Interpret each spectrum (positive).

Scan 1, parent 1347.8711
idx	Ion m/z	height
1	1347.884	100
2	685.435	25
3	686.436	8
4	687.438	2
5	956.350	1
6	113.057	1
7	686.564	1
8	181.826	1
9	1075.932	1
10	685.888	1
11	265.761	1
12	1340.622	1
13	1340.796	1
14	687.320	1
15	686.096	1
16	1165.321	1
Ion formula C84H126NaO8P2+; adduct and structure open. This ion alone may not settle the call. RT 3.7 min.

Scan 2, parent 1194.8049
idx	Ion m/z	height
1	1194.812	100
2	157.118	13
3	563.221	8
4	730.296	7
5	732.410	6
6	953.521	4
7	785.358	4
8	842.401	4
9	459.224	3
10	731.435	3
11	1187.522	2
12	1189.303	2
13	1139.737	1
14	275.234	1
Tentative composition C73H112NO12+. This ion alone may not settle the call. RT 3.4 min.

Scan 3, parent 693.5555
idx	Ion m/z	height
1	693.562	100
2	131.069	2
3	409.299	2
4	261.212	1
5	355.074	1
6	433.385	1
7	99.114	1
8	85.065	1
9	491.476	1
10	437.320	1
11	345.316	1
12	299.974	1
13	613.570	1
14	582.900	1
Ion C40H78NaO7+, likely [M+Na]+ of C40H78O7; structure open. A better scan would help confirm this. Confidence 0.72. RT 3.5 min.

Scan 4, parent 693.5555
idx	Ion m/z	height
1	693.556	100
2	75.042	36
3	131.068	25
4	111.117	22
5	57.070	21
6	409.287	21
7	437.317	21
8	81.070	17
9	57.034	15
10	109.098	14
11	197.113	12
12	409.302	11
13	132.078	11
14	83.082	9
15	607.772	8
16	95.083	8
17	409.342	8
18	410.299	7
Tentative composition C40H78NaO7+. A better scan would help confirm this. RT 3.5 min.

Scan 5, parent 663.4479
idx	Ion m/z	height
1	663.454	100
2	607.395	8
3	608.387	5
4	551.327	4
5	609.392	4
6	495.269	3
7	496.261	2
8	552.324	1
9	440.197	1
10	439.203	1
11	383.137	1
[M+H]+ of C42H63O4P, probably Tris(2,4-di-tert-butylphenyl)phosphate, CC(C)(C)c1ccc(OP(=O)(Oc2ccc(C(C)(C)C)cc2C(C)(C)C)Oc2ccc(C(C)(C)C)cc2C(C)(C)C)c(C(C)(C)C)c1. Confidence 0.88. RT 3.7 min.
Chance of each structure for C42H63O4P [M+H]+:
  0.88 Tris(2,4-di-tert-butylphenyl)phosphate, CC(C)(C)c1ccc(OP(=O)(Oc2ccc(C(C)(C)C)cc2C(C)(C)C)Oc2ccc(C(C)(C)C)cc2C(C)(C)C)c(C(C)(C)C)c1
  0.12 none of these

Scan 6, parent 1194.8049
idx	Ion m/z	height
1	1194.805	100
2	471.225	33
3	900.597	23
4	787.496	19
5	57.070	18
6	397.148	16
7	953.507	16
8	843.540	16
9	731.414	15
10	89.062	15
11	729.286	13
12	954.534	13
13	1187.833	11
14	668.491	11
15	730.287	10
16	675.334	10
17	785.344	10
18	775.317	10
Tentative composition C73H112NO12+. This ion alone may not settle the call. Confidence 0.68. RT 3.4 min.

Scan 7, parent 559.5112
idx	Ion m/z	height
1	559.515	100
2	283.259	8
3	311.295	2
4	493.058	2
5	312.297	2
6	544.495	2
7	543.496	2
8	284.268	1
[M+Na]+ of C34H68N2O2; a weak lead is N-[2-(hexadecanoylamino)ethyl]hexadecanamide, CCCCCCCCCCCCCCCC(=O)NCCNC(=O)CCCCCCCCCCCCCCC or something close to it. Likely class: Fatty Acyls. This ion alone may not settle the call. Confidence 0.57. RT 3.7 min.

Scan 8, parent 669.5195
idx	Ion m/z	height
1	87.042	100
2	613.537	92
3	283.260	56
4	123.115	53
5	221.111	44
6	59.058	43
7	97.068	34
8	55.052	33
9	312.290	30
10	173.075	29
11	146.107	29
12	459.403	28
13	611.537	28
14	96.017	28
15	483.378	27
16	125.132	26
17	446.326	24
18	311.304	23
Small ions: 125.132 C9H17+. RT 3.5 min.

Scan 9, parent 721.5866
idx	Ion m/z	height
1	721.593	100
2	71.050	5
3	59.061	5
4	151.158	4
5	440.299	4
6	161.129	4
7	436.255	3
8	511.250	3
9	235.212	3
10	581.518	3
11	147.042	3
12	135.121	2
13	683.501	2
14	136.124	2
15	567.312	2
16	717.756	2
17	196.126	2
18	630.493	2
Small ions: 71.050 C4H7O+, 59.061 C2H7N2+. RT 3.6 min.

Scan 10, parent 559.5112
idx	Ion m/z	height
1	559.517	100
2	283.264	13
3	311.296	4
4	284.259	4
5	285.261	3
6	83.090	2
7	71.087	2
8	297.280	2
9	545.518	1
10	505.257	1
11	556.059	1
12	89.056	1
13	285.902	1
Tentative composition C34H68N2NaO2+. This ion alone may not settle the call. Confidence 0.62. RT 3.7 min.

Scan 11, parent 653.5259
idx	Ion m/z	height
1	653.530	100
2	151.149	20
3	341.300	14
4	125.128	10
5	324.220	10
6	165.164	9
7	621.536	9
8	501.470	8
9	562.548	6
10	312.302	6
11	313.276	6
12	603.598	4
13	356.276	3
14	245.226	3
Small ions: 165.164 C12H21+, 151.149 C11H19+. RT 3.7 min.

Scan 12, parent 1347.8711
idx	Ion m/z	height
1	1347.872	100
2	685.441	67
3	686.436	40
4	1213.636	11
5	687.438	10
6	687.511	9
Ion formula C84H126NaO8P2+; adduct and structure open. This ion alone may not settle the call. RT 3.8 min.

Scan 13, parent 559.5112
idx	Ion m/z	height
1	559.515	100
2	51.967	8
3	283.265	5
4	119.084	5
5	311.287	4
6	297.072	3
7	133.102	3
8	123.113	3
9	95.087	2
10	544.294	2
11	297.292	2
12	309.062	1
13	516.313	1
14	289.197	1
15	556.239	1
Tentative composition C34H68N2NaO2+. This ion alone may not settle the call. RT 3.7 min.

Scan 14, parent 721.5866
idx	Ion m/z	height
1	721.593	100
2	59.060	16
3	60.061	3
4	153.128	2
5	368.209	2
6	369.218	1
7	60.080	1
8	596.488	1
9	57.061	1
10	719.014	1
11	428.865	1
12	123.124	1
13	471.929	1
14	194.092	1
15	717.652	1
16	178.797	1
Small ions: 153.128 C10H17O+, 60.080 C3H10N+, 59.060 C2H7N2+. RT 3.7 min.

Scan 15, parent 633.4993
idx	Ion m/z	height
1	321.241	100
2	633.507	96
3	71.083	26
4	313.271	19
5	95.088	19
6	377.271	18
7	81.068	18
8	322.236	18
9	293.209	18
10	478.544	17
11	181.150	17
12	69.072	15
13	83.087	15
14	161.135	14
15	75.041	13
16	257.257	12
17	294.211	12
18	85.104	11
Small ions: 83.087 C6H11+. RT 3.5 min.

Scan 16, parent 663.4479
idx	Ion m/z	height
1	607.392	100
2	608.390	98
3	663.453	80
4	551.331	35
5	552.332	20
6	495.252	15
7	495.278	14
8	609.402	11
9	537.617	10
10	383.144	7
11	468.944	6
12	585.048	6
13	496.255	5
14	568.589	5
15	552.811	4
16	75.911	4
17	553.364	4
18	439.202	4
Ion C42H64O4P+, likely [M+H]+ of C42H63O4P; structure open. A better scan would help confirm this. Confidence 0.80. RT 3.8 min.
Chance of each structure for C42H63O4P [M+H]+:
  0.21 Tris(2,4-di-tert-butylphenyl)phosphate, CC(C)(C)c1ccc(OP(=O)(Oc2ccc(C(C)(C)C)cc2C(C)(C)C)Oc2ccc(C(C)(C)C)cc2C(C)(C)C)c(C(C)(C)C)c1
  0.04 tris[3,5-di(butan-2-yl)phenyl] phosphate, CCC(C)c1cc(OP(=O)(Oc2cc(C(C)CC)cc(C(C)CC)c2)Oc2cc(C(C)CC)cc(C(C)CC)c2)cc(C(C)CC)c1
  0.03 CC(C)(C)c1cc(OP(=O)(Oc2ccc(C(C)(C)C)cc2C(C)(C)C)Oc2ccc(C(C)(C)C)cc2C(C)(C)C)cc(C(C)(C)C)c1
  0.03 tris(2,5-ditert-butylphenyl) phosphate, CC(C)(C)c1ccc(C(C)(C)C)c(OP(=O)(Oc2cc(C(C)(C)C)ccc2C(C)(C)C)Oc2cc(C(C)(C)C)ccc2C(C)(C)C)c1
  0.69 none of these

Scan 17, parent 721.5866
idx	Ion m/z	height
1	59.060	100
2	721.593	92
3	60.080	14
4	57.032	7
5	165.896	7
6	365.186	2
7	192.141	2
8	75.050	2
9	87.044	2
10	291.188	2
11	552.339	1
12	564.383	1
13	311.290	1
Small ions: 60.080 C3H10N+, 59.060 C2H7N2+, 57.032 C3H5O+. Formula candidates: C39H82N2O7P+ (score 0.10, explains 74%). RT 3.7 min.

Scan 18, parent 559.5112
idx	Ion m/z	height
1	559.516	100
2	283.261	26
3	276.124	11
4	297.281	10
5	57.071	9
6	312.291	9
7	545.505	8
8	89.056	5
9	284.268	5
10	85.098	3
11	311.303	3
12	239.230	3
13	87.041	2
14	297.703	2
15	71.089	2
Tentative composition C34H68N2NaO2+. This ion alone may not settle the call. Confidence 0.71. RT 3.7 min.

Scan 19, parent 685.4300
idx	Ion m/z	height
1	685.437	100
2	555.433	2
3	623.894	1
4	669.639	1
[M+Na]+ of C42H63O4P, probably Tris(2,4-di-tert-butylphenyl)phosphate, CC(C)(C)c1ccc(OP(=O)(Oc2ccc(C(C)(C)C)cc2C(C)(C)C)Oc2ccc(C(C)(C)C)cc2C(C)(C)C)c(C(C)(C)C)c1. Likely class: Organic phosphoric acids and derivatives. This ion alone may not settle the call. Confidence 0.82. RT 3.8 min.

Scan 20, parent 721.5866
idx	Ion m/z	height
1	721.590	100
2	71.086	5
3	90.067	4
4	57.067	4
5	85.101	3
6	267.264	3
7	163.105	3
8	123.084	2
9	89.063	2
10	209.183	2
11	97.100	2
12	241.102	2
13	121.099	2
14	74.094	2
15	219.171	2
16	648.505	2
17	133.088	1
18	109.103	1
Small ions: 97.100 C7H13+, 85.101 C6H13+, 71.086 C5H11+. RT 3.7 min.

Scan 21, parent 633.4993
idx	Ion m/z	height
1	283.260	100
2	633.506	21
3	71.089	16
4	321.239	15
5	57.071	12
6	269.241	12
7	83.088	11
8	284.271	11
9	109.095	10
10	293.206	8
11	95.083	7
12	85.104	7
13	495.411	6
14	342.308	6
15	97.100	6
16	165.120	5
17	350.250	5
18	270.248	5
Small ions: 97.100 C7H13+, 57.071 C4H9+. RT 3.5 min.

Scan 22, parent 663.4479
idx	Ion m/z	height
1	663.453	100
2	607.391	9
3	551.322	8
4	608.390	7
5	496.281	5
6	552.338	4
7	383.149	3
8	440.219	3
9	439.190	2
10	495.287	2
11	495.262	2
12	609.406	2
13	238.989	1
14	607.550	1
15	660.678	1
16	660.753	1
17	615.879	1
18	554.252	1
Main product ions: 609.406 C38H58O4P+, 607.391 C38H56O4P+, 551.322 C34H48O4P+, 495.262 C30H40O4P+. Ion C42H64O4P+, likely [M+H]+ of C42H63O4P; structure open. Confidence 0.89. RT 3.8 min.
Chance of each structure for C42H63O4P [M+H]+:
  0.31 Tris(2,4-di-tert-butylphenyl)phosphate, CC(C)(C)c1ccc(OP(=O)(Oc2ccc(C(C)(C)C)cc2C(C)(C)C)Oc2ccc(C(C)(C)C)cc2C(C)(C)C)c(C(C)(C)C)c1
  0.69 none of these

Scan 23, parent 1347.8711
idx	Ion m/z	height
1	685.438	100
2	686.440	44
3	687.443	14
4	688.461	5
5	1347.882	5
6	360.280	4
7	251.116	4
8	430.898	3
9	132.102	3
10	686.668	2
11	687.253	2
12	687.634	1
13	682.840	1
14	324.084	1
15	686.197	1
Ion formula C84H126NaO8P2+; adduct and structure open. This ion alone may not settle the call. Much of the strong signal is not assigned to this ion. RT 3.8 min.

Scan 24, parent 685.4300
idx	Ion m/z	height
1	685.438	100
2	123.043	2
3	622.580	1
Ion formula C42H63NaO4P+; adduct and structure open. This ion alone may not settle the call. RT 3.8 min.

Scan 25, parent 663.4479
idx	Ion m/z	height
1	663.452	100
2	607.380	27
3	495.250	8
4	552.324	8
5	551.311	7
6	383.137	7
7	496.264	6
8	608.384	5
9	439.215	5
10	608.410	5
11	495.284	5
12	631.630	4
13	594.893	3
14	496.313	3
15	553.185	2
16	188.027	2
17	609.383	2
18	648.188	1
Ion formula C42H64O4P+; adduct and structure open. A better scan would help confirm this. RT 3.8 min.

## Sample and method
Species: Antarctic bacteria
Instrument: Agilent QTOF
Data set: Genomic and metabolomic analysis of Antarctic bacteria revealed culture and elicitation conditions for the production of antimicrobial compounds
Tags: Metabolome, Antarctic, Bacteria
MassIVE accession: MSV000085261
